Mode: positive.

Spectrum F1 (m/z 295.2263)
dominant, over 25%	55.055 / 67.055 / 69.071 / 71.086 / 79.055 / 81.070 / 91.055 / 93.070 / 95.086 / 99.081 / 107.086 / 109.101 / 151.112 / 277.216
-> Ion formula C18H31O3+; adduct and structure open. Observed at 164 s.
Fragment ions: 55.055 C4H7+; 67.055 C5H7+; 69.071 C5H9+; 71.086 C5H11+; 79.055 C6H7+; 81.070 C6H9+; 91.055 C7H7+; 93.070 C7H9+; 95.086 C7H11+; 99.081 C6H11O+; 107.086 C8H11+; 109.101 C8H13+; 151.112 C10H15O+

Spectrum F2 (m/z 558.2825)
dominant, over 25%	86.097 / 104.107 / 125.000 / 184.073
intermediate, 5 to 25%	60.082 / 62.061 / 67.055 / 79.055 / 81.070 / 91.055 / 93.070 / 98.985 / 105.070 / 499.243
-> Fragments with one fitting formula: 105.070 C8H9+, 104.107 C5H14NO+, 93.070 C7H9+, 91.055 C7H7+, 86.097 C5H12N+, 81.070 C6H9+, 79.055 C6H7+, 67.055 C5H7+, 62.061 C2H8NO+, 60.082 C3H10N+. Observed at 165 s.

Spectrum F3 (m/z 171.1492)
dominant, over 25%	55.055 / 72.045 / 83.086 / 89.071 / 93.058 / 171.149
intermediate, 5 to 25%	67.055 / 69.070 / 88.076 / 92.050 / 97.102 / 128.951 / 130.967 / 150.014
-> Ion C9H19N2O+, likely [M+H]+ of C9H18N2O; structure open. Observed at 165 s.
Possible structures (probability): 3-Cyclohexyl-1,1-dimethylurea, CN(C)C(=O)NC1CCCCC1 as [M+H]+ (0.06); 2-cyclohexyloxypropanenitrile, CC(C#N)OC1CCCCC1 as [M+NH4]+ (0.04); none of these (0.90)
Fragment ions: 55.055 C4H7+; 67.055 C5H7+; 69.070 C5H9+; 72.045 C3H6NO+ (C6H13N lost); 83.086 C6H11+ (C3H8N2O lost); 88.076 C4H10NO+ (C5H9N lost); 89.071 C3H9N2O+ (C6H10 lost); 92.050 C6H6N+ (C3H13NO lost); 93.058 C6H7N+•; 97.102 C7H13+ (C2H6N2O lost); 171.149 C9H19N2O+ (precursor)

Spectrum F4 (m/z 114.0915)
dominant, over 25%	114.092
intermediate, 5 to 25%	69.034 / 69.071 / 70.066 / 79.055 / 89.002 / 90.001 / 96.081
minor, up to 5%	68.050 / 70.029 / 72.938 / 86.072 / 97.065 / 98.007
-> Ion C6H12NO+, likely [M+H]+ of C6H11NO; structure open. Observed at 168 s.
Possible structures (probability): Caprolactam, OC1=NCCCCC1 as [M+H]+ (0.43); Aminocaproic acid, NCCCCCC(=O)O as [M+H-H2O]+ (0.05); none of these (0.52)
Fragment ions: 68.050 C4H6N+ (C2H6O lost); 69.034 C4H5O+ (C2H7N lost); 69.071 C5H9+ (CH3NO lost); 70.029 C3H4NO+ (C3H8 lost); 70.066 C4H8N+ (C2H4O lost); 79.055 C6H7+ (H2O + NH3 lost); 96.081 C6H10N+ (H2O lost); 97.065 C6H9O+ (NH3 lost); 114.092 C6H12NO+ (precursor)

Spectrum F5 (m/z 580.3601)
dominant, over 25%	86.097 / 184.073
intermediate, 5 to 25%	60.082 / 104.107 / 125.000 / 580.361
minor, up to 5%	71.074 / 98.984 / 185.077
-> Ion C28H55NO9P+, likely [M+H]+ of C28H54NO9P; structure open. Likely class: Glycerophospholipids. Observed at 172 s.
Fragment ions: 60.082 C3H10N+; 86.097 C5H12N+; 104.107 C5H14NO+; 125.000 C2H6O4P+; 184.073 C5H15NO4P+; 580.361 C28H55NO9P+ (precursor)

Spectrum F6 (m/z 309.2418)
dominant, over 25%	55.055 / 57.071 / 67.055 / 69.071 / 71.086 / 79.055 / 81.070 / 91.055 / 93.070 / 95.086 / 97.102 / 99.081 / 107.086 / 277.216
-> Mass differences fit CH4O to 277.216. Fragments with one fitting formula: 107.086 C8H11+, 99.081 C6H11O+, 97.102 C7H13+, 95.086 C7H11+, 93.070 C7H9+, 91.055 C7H7+, 81.070 C6H9+, 79.055 C6H7+, 71.086 C5H11+, 69.071 C5H9+, 67.055 C5H7+, 57.071 C4H9+, 55.055 C4H7+. Observed at 176 s.

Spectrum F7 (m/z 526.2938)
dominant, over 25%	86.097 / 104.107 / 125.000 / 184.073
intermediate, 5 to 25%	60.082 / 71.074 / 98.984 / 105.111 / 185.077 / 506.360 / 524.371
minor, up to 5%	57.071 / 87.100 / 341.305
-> Tentative formulas, best first: C27H45NO7P+ (77% of fragment height). Fragments with one fitting formula: 104.107 C5H14NO+, 86.097 C5H12N+, 60.082 C3H10N+. Observed at 181 s.

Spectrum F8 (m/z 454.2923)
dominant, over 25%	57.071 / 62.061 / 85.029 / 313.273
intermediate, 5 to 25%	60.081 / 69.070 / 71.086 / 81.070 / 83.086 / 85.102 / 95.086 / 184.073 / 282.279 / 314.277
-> Ion formula C21H45NO7P+; adduct and structure open. Likely class: Glycerophospholipids. Observed at 181 s.
Fragment ions: 57.071 C4H9+; 60.081 C3H10N+; 62.061 C2H8NO+; 69.070 C5H9+; 71.086 C5H11+; 81.070 C6H9+; 83.086 C6H11+; 85.029 C4H5O2+; 85.102 C6H13+; 95.086 C7H11+; 184.073 C5H15NO4P+; 282.279 C18H36NO+

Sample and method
Species: Mus musculus
Mass spectrometer: Q Exactive
Run details: material: heart slices; extract: aqueous only, no organic extraction; method: C8 column, positive mode, Q Exactive; latitude and longitude as deposited: 35.19 N, 97.44 W
Data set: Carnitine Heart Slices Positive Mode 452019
